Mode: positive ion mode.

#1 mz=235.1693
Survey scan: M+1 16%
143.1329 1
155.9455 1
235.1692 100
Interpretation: Composition C15H23O2+; not identified further. A better scan would help confirm this. Elutes at 628 s. CE 23.

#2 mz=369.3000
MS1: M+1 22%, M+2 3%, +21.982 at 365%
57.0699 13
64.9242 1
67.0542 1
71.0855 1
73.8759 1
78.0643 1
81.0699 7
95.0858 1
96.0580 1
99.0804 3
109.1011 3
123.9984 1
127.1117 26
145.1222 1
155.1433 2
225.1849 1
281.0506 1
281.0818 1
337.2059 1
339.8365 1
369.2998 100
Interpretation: Tentative composition C22H41O4+. Elutes at 629 s. CE 23.
Peak assignments: m/z 57.0699 C4H9+; m/z 81.0699 C6H9+; m/z 99.0804 C6H11O+; m/z 109.1011 C8H13+; m/z 127.1117 C8H15O+; m/z 145.1222 C8H17O2+; m/z 155.1433 C10H19O+; m/z 225.1849 C14H25O2+; m/z 369.2998 C22H41O4+ precursor

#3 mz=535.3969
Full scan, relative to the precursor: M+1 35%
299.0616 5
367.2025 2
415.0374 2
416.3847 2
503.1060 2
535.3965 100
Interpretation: Tentative composition C30H56NaO6+. Another ion of the same compound would help confirm this. Elutes at 628 s. CE 23.

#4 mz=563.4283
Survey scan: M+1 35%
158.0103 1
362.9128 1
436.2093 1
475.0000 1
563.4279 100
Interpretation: Tentative composition C32H60NaO6+. Another ion of the same compound would help confirm this. Elutes at 633 s. CE 23.

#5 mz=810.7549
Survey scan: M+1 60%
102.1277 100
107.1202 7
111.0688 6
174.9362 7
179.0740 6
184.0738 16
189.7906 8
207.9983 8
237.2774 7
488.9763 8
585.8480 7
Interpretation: Tentative composition C50H100NO6+. A better scan would help confirm this. Elutes at 629 s. CE 23.
Peak assignments: m/z 102.1277 C6H16N+; m/z 184.0738 C9H12O4+•

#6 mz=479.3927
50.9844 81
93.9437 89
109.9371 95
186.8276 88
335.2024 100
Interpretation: Tentative composition C29H52NO4+. The selected precursor is its M+1 isotope peak. Elutes at 632 s. CE 23.

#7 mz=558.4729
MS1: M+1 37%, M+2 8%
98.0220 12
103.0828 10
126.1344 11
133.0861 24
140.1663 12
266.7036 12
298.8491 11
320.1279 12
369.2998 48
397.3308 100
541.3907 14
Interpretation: Tentative composition C32H64NO6+. Elutes at 628 s. CE 23.
Peak assignments: m/z 369.2998 C22H41O4+; m/z 397.3308 C24H45O4+

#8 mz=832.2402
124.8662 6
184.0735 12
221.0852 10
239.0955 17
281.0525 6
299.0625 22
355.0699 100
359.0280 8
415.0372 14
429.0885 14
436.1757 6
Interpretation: Likely siloxane background ion. Elutes at 628 s. CE 23.

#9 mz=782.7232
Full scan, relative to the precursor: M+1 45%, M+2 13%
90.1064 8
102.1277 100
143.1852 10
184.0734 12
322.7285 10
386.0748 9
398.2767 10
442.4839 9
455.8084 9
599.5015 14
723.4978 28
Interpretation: Tentative composition C48H96NO6+. A better scan would help confirm this. Elutes at 629 s. CE 23.
Peak assignments: m/z 102.1277 C6H16N+; m/z 184.0734 C9H12O4+•

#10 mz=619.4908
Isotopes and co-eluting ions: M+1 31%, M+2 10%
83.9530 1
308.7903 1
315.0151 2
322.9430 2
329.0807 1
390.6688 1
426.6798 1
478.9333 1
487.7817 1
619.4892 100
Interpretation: Composition C36H68NaO6+; not identified further. Another ion of the same compound would help confirm this. Elutes at 627 s. CE 23.

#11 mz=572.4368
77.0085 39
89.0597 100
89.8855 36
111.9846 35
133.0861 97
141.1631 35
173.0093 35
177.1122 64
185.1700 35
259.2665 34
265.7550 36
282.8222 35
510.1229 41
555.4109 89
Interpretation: Tentative composition C28H62NO10+. The spectrum may be mixed. Elutes at 628 s. CE 23.
Peak assignments: m/z 89.0597 C4H9O2+; m/z 133.0861 C6H13O3+; m/z 141.1631 C10H21+; m/z 177.1122 C8H17O4+; m/z 555.4109 C28H59O10+ loss of NH3
Candidates for C28H58O10 [M+NH4]+, with the chance of each: 0.16 CCCCCCCCCCOCCOCCOCCOCCOCCOCCOCCOCCOCCO; 0.84 something else

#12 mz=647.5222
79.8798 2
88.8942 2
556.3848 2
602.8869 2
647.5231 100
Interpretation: Composition C38H72NaO6+; not identified further. Another ion of the same compound would help confirm this. The spectrum may be mixed. Elutes at 631 s. CE 23.

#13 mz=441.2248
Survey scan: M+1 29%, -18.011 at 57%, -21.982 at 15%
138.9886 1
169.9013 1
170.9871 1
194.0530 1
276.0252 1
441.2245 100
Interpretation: Tentative composition C24H34NaO6+. Another ion of the same compound would help confirm this. Elutes at 634 s. CE 23.

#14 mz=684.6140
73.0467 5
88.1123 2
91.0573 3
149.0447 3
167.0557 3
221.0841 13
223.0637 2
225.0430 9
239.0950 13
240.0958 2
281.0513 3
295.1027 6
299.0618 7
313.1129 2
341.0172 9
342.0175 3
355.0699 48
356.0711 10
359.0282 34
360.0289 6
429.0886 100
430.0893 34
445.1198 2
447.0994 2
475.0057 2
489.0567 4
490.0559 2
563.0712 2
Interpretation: Likely siloxane background ion. The spectrum may be mixed. Elutes at 630 s. CE 23.

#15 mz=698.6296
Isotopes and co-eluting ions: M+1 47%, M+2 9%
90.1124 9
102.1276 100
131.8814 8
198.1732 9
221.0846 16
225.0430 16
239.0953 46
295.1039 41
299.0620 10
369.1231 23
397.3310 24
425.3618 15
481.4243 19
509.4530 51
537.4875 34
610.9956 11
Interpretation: Composition C42H84NO6+; not identified further. Elutes at 634 s. CE 23.

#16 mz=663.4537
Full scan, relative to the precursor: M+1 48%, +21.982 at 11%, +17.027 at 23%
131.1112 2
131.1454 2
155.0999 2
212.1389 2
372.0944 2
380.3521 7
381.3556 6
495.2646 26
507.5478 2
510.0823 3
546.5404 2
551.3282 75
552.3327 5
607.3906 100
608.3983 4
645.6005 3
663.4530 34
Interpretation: Likely Tris(2,4-di-tert-butylphenyl)phosphate, CC(C)(C)c1ccc(OP(=O)(Oc2ccc(C(C)(C)C)cc2C(C)(C)C)Oc2ccc(C(C)(C)C)cc2C(C)(C)C)c(C(C)(C)C)c1 (C42H63O4P, [M+H]+). Likely class: Organic phosphoric acids and derivatives. Elutes at 633 s. CE 23.
Peak assignments: m/z 495.2646 C30H40O4P+; m/z 551.3282 C34H48O4P+; m/z 607.3906 C38H56O4P+ loss of C4H8; m/z 663.4530 C42H64O4P+ precursor
Candidates for C42H63O4P [M+H]+, with the chance of each: 0.78 Tris(2,4-di-tert-butylphenyl)phosphate, CC(C)(C)c1ccc(OP(=O)(Oc2ccc(C(C)(C)C)cc2C(C)(C)C)Oc2ccc(C(C)(C)C)cc2C(C)(C)C)c(C(C)(C)C)c1; 0.22 something else

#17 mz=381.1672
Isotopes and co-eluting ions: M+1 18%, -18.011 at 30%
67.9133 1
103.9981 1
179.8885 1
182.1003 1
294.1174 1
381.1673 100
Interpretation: Tentative composition C21H26NaO5+. Another ion of the same compound would help confirm this. Elutes at 633 s. CE 23.

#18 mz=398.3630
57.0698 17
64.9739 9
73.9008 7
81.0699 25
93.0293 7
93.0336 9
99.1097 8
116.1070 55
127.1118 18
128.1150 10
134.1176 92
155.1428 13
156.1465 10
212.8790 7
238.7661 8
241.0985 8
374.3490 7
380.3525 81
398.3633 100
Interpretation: A weak lead: FA 18:1 amide of diisopropanolamine, C24H47NO3, [M+H]+. The spectrum may be mixed. Elutes at 632 s. CE 23.
Peak assignments: m/z 57.0698 C4H9+; m/z 81.0699 C6H9+; m/z 93.0336 C6H5O+; m/z 116.1070 C6H14NO+; m/z 127.1118 C8H15O+; m/z 134.1176 C6H16NO2+; m/z 155.1428 C10H19O+; m/z 380.3525 C24H46NO2+ loss of H2O; m/z 398.3633 C24H48NO3+ precursor

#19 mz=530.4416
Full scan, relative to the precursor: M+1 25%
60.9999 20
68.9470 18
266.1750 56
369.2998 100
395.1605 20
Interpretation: Tentative composition C30H60NO6+. Elutes at 629 s. CE 23.
Peak assignments: m/z 266.1750 C15H24NO3+; m/z 369.2998 C22H41O4+

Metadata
Sample origin: Homo sapiens
MS platform: Thermo Orbitrap Exploris 240
Time: 48 hours post infection
Treatment: mock infection
Material: cultured fibroblast cells
Strain: HFF-hTERT fibroblasts
Run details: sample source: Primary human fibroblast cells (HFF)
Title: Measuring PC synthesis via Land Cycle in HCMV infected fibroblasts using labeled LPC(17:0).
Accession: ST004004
